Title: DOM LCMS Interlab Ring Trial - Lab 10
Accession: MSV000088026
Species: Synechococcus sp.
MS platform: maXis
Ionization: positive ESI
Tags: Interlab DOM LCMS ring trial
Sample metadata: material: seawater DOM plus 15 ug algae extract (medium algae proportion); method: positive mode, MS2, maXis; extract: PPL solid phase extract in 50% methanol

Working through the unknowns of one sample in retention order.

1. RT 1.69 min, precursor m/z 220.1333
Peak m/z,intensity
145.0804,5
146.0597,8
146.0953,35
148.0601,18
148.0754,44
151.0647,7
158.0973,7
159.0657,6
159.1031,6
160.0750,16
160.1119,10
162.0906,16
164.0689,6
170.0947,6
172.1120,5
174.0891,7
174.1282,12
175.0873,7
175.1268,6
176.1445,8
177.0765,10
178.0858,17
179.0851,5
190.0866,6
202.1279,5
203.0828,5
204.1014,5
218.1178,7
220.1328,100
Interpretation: Tentatively alminoprofen, C=C(C)CNc1ccc(C(C)C(=O)O)cc1 (C13H17NO2, [M+H]+). Estimated probability 0.50.
Peak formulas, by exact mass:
- 146.0597 C9H8NO+ (loss of C4H10O)
- 146.0953 C10H12N+ (loss of C3H6O2)
- 148.0754 C9H10NO+ (loss of C4H8O)
- 159.1031 C11H13N+•
- 160.0750 C10H10NO+ (loss of C3H8O)
- 160.1119 C11H14N+ (loss of C2H4O2)
- 162.0906 C10H12NO+ (loss of C3H6O)
- 172.1120 C12H14N+ (loss of CH4O2)
- 178.0858 C10H12NO2+ (loss of C3H6)
- 190.0866 C11H12NO2+ (loss of C2H6)
- 204.1014 C12H14NO2+ (loss of CH4)
- 220.1328 C13H18NO2+ (precursor)
Chance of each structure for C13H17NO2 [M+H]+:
- 50% alminoprofen, C=C(C)CNc1ccc(C(C)C(=O)O)cc1
- 50% other

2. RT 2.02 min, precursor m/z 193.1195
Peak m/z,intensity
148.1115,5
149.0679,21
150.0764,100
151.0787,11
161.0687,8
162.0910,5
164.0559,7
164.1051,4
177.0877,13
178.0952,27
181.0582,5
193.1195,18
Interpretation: Likely formula C8H12N6 ([M+H]+, ion C8H13N6+). Estimated probability 0.78.
Peak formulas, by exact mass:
- 150.0764 C6H8N5+ (loss of C2H5N)
- 177.0877 C7H9N6+ (loss of CH4)
- 178.0952 C7H10N6+•
- 193.1195 C8H13N6+ (precursor)

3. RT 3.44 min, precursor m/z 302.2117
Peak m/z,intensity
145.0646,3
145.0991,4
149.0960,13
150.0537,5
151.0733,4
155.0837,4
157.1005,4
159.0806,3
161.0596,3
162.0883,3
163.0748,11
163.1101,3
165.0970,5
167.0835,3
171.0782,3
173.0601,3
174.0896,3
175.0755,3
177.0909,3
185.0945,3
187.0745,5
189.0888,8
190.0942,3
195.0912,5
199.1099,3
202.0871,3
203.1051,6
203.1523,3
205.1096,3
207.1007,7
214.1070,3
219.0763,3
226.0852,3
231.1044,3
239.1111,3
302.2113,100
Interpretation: Best ion formula, uncertain: C19H28NO2+.
